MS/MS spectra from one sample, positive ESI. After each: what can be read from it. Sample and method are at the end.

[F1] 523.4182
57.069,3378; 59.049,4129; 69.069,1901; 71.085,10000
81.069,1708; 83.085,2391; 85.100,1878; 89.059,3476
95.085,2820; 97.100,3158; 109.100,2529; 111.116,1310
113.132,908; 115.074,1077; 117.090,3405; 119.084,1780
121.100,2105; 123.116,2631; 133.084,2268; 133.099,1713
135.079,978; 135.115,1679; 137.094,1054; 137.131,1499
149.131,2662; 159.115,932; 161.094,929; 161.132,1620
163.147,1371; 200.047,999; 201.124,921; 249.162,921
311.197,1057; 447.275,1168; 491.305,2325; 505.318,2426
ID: Ion C28H59O8+, likely [M+H]+ of C28H58O8; structure open. Likely class: Organooxygen compounds. This scan alone may not settle the call. Estimated probability 0.85. RT 634 s.
Chance of each structure for C28H58O8 [M+H]+: CCCCCCCCCCCCCCOCCOCCOCCOCCOCCOCCOCCO, p=0.38 | none of these, p=0.62
Peak assignments: 163.147 = C12H19+ | 161.132 = C12H17+ | 159.115 = C12H15+ | 149.131 = C11H17+ | 137.131 = C10H17+ | 135.079 = C9H11O+ | 133.099 = C10H13+ | 123.116 = C9H15+ | 121.100 = C9H13+ | 119.084 = C9H11+ | 117.090 = C6H13O2+ | 115.074 = C6H11O2+ | 113.132 = C8H17+ | 111.116 = C8H15+ | 109.100 = C8H13+ | 97.100 = C7H13+ | 95.085 = C7H11+ | 85.100 = C6H13+ | 83.085 = C6H11+ | 81.069 = C6H9+ | 71.085 = C5H11+ | 69.069 = C5H9+ | 59.049 = C3H7O+ | 57.069 = C4H9+

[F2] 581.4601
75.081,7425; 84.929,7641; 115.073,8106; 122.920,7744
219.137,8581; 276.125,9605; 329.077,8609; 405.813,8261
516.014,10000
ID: Best ion formula, uncertain: C31H65O9+. This ion alone may not settle the call. RT 644 s.

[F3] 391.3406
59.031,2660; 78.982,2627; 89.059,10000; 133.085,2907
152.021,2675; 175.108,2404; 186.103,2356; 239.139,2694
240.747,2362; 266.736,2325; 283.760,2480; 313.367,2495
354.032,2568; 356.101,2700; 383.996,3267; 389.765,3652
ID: The ion is C22H47O5+. This scan alone may not settle the call. RT 643 s.

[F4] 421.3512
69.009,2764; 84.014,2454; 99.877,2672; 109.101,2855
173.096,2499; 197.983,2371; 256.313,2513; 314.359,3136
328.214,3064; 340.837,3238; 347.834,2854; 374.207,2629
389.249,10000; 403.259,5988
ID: Best ion formula, uncertain: C23H49O6+. This scan alone may not settle the call. RT 623 s.

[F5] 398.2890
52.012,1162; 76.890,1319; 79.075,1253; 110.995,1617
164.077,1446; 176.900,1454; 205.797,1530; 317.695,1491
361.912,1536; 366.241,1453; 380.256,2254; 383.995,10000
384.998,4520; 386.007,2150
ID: Best ion formula, uncertain: C22H40NO5+. This scan alone may not settle the call. RT 624 s.

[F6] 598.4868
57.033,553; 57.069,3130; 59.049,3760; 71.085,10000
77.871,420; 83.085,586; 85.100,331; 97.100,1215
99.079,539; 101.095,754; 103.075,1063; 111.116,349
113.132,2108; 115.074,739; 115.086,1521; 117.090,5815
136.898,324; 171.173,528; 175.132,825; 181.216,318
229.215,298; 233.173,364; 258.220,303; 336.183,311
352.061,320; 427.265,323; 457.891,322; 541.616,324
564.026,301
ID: Ion C31H68NO9+, likely [M+NH4]+ of C31H64O9; structure open. Likely class: Organooxygen compounds. Estimated probability 0.89. RT 644 s.
Peak assignments: 175.132 = C9H19O3+ | 171.173 = C11H23O+ | 117.090 = C6H13O2+ | 115.074 = C6H11O2+ | 113.132 = C8H17+ | 103.075 = C5H11O2+ | 101.095 = C6H13O+ | 99.079 = C6H11O+ | 97.100 = C7H13+ | 83.085 = C6H11+ | 71.085 = C5H11+ | 59.049 = C3H7O+ | 57.069 = C4H9+ | 57.033 = C3H5O+

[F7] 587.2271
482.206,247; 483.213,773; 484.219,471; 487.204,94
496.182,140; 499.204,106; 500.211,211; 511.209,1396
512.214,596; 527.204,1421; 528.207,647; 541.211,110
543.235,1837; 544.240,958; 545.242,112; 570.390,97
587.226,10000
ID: Best ion formula, uncertain: C35H31N4O5+. This scan alone may not settle the call. Estimated probability 0.73. RT 649 s.
Chance of each structure for C35H30N4O5 [M+H]+: C=CC1=C(C)c2cc3[nH]c(c(C=CC(=O)O)c3C)c3c4nc(cc5[nH]c(cc1n2)c(C)c5C=C)C(C)=C4C(=O)C3C(=O)OC, p=0.27 | none of these, p=0.73
Peak assignments: 587.226 = precursor | 543.235 = C34H31N4O3+ (loss of CO2) | 527.204 = C33H27N4O3+ (loss of C2H4O2) | 511.209 = C33H27N4O2+ (loss of C2H4O3) | 482.206 = C29H28N3O4+

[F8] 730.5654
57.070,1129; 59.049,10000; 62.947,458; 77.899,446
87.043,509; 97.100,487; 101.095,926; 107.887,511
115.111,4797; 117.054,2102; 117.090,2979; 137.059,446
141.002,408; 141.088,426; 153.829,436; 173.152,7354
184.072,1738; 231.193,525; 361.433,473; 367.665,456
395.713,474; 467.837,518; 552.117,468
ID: Ion C37H80NO12+, likely [M+NH4]+ of C37H76O12; structure open. Likely class: Organooxygen compounds. Estimated probability 0.85. RT 629 s.
Chance of each structure for C37H76O12 [M+NH4]+: CCCCOCC(C)OCC(C)OCC(C)OCC(C)OCC(C)OCC(C)OCC(C)OCC(C)OCC(C)OCC(C)OCC(C)O, p=0.35 | CCCCOC(C)COC(C)COC(C)COC(C)COC(C)COC(C)COC(C)COC(C)COC(C)COC(C)COC(C)CO, p=0.20 | CCCCOCCCOCCCOCCCOCCCOCCCOCCCOCCCOCCCOCCCOCCCOCCCO, p=0.03 | none of these, p=0.42
Peak assignments: 184.072 = C9H12O4+• | 173.152 = C10H21O2+ | 141.002 = C2H5O7+ | 137.059 = C8H9O2+ | 117.090 = C6H13O2+ | 117.054 = C5H9O3+ | 115.111 = C7H15O+ | 101.095 = C6H13O+ | 97.100 = C7H13+ | 87.043 = C4H7O2+ | 59.049 = C3H7O+ | 57.070 = C4H9+

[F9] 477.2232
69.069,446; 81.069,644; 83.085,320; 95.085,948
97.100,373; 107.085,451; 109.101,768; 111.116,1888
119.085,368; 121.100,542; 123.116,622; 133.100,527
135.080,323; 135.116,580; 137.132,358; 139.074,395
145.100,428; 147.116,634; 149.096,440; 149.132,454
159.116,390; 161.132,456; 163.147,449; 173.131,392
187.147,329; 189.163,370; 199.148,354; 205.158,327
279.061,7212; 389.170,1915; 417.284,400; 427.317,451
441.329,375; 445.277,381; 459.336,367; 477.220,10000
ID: Ion C27H34NaO6+, likely [M+Na]+ of C27H34O6; structure open. This scan alone may not settle the call. Estimated probability 0.81. RT 625 s.
Chance of each structure for C27H34O6 [M+Na]+: CC(C)C(=O)OCC(C)(C)C(OC(=O)c1ccccc1C(=O)OCc1ccccc1)C(C)C, p=0.40 | CCCC(=O)OCC(C)(C)C(OC(=O)c1ccccc1C(=O)OCc1ccccc1)C(C)C, p=0.05 | CC(C)C(=O)OC(C)(C)CC(C)(C)COC(=O)c1ccccc1C(=O)OCc1ccccc1, p=0.04 | CCC(OC(=O)c1ccccc1C(=O)OCc1ccccc1)C(C)C(C)(C)OC(=O)C(C)C, p=0.03 | none of these, p=0.48
Peak assignments: 477.220 = precursor | 389.170 = C23H26NaO4+ (loss of C4H8O2) | 279.061 = C15H12NaO4+ | 205.158 = C14H21O+ | 199.148 = C15H19+ | 189.163 = C14H21+ | 187.147 = C14H19+ | 173.131 = C13H17+ | 163.147 = C12H19+ | 161.132 = C12H17+ | 159.116 = C12H15+ | 149.132 = C11H17+ | 149.096 = C10H13O+ | 147.116 = C11H15+ | 145.100 = C11H13+ | 139.074 = C8H11O2+ | 137.132 = C10H17+ | 135.116 = C10H15+ | 135.080 = C9H11O+ | 133.100 = C10H13+ | 123.116 = C9H15+ | 121.100 = C9H13+ | 119.085 = C9H11+ | 111.116 = C8H15+ | 109.101 = C8H13+ | 107.085 = C8H11+ | 97.100 = C7H13+ | 95.085 = C7H11+ | 83.085 = C6H11+ | 81.069 = C6H9+ | 69.069 = C5H9+

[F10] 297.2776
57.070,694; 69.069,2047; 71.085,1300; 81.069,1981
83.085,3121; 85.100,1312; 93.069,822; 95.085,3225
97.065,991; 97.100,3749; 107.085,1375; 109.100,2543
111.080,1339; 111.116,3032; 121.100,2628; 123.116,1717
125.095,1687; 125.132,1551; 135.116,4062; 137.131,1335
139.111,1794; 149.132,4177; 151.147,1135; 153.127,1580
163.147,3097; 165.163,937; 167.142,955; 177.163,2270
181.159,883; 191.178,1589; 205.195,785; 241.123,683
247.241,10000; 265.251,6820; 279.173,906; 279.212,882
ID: Ion C19H37O2+, likely [M+H]+ of C19H36O2; structure open. Likely class: Fatty Acyls. Estimated probability 0.83. RT 635 s.
Peak assignments: 265.251 = C18H33O+ (loss of CH4O) | 247.241 = C18H31+ (loss of CH6O2) | 167.142 = C11H19O+ | 165.163 = C12H21+ | 163.147 = C12H19+ | 153.127 = C10H17O+ | 151.147 = C11H19+ | 149.132 = C11H17+ | 139.111 = C9H15O+ | 137.131 = C10H17+ | 135.116 = C10H15+ | 125.132 = C9H17+ | 125.095 = C8H13O+ | 123.116 = C9H15+ | 121.100 = C9H13+ | 111.116 = C8H15+ | 111.080 = C7H11O+ | 109.100 = C8H13+ | 107.085 = C8H11+ | 97.100 = C7H13+ | 97.065 = C6H9O+ | 95.085 = C7H11+ | 93.069 = C7H9+ | 85.100 = C6H13+ | 83.085 = C6H11+ | 81.069 = C6H9+ | 71.085 = C5H11+ | 69.069 = C5H9+ | 57.070 = C4H9+

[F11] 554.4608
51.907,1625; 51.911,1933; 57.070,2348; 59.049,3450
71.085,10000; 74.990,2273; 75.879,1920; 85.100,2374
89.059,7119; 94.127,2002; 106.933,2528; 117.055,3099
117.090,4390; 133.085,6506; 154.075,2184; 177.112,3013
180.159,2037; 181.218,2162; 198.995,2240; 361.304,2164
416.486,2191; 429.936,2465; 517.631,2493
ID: Ion C29H64NO8+, likely [M+NH4]+ of C29H60O8; structure open. Estimated probability 0.79. RT 647 s.
Chance of each structure for C29H60O8 [M+NH4]+: CCCCCCCCCCCCCCCOCCOCCOCCOCCOCCOCCOCCO, p=0.30 | none of these, p=0.70
Peak assignments: 117.090 = C6H13O2+ | 117.055 = C5H9O3+ | 85.100 = C6H13+ | 71.085 = C5H11+ | 59.049 = C3H7O+ | 57.070 = C4H9+

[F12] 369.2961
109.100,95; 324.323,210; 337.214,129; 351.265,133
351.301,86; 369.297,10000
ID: The ion is C20H42NaO4+. This ion alone may not settle the call. RT 644 s.

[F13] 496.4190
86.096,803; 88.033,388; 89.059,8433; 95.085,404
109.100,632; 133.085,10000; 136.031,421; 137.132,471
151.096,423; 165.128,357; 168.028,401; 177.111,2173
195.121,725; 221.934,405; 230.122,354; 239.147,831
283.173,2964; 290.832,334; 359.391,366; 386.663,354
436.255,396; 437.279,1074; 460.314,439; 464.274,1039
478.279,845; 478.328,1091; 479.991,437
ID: Ion C26H58NO7+, likely [M+NH4]+ of C26H54O7; structure open. Estimated probability 0.88. RT 637 s.
Chance of each structure for C26H54O7 [M+NH4]+: 3,6,9,12,15,18-Hexaoxadotriacontan-1-ol, CCCCCCCCCCCCCCOCCOCCOCCOCCOCCOCCO, p=0.30 | CCCCCCCCCCCCC(C)OCCOCCOCCOCCOCCOCCO (in silico), p=0.07 | none of these, p=0.63
Peak assignments: 283.173 = C12H27O7+ | 239.147 = C10H23O6+ | 195.121 = C8H19O5+ | 151.096 = C6H15O4+ | 137.132 = C10H17+ | 109.100 = C8H13+ | 95.085 = C7H11+

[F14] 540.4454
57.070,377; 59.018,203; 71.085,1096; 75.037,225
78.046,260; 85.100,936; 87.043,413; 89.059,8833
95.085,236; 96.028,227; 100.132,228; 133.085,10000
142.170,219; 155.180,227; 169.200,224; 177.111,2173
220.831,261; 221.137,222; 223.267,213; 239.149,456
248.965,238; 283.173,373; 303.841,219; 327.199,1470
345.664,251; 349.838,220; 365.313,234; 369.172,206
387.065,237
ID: [M+NH4]+ of C28H58O8; a weak lead is CCCCCCCCCCCCCCOCCOCCOCCOCCOCCOCCOCCO or something close to it. Likely class: Organooxygen compounds. Estimated probability 0.58. RT 639 s.
Chance of each structure for C28H58O8 [M+NH4]+: CCCCCCCCCCCCCCOCCOCCOCCOCCOCCOCCOCCO, p=0.58 | none of these, p=0.42
Peak assignments: 327.199 = C14H31O8+ | 87.043 = C4H7O2+ | 85.100 = C6H13+ | 71.085 = C5H11+

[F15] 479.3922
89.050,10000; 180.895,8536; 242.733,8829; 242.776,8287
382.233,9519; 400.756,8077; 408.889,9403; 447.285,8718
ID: The ion is C26H55O7+. This scan alone may not settle the call. RT 634 s.

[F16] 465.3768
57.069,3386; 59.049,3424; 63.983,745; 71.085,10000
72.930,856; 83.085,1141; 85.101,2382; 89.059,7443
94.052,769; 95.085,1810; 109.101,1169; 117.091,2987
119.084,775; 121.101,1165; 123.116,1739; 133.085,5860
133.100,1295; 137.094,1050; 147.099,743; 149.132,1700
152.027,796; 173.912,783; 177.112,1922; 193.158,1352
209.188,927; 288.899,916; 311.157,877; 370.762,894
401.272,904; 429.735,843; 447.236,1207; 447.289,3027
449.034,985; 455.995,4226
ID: Ion C25H53O7+, likely [M+H]+ of C25H52O7; structure open. Likely class: Organooxygen compounds. This scan alone may not settle the call. Estimated probability 0.91. RT 621 s.
Chance of each structure for C25H52O7 [M+H]+: CCCCCCCCCCCCCOCCOCCOCCOCCOCCOCCO, p=0.16 | CCCCCCCCCCCC(C)OCCOCCOCCOCCOCCOCCO (in silico), p=0.08 | none of these, p=0.76
Peak assignments: 209.188 = C14H25O+ | 193.158 = C13H21O+ | 149.132 = C11H17+ | 137.094 = C9H13O+ | 133.100 = C10H13+ | 123.116 = C9H15+ | 121.101 = C9H13+ | 119.084 = C9H11+ | 117.091 = C6H13O2+ | 109.101 = C8H13+ | 95.085 = C7H11+ | 85.101 = C6H13+ | 83.085 = C6H11+ | 71.085 = C5H11+ | 59.049 = C3H7O+ | 57.069 = C4H9+

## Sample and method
Source given for the study: environmental samples
Acquired on: LTQ Orbitrap Elite
Study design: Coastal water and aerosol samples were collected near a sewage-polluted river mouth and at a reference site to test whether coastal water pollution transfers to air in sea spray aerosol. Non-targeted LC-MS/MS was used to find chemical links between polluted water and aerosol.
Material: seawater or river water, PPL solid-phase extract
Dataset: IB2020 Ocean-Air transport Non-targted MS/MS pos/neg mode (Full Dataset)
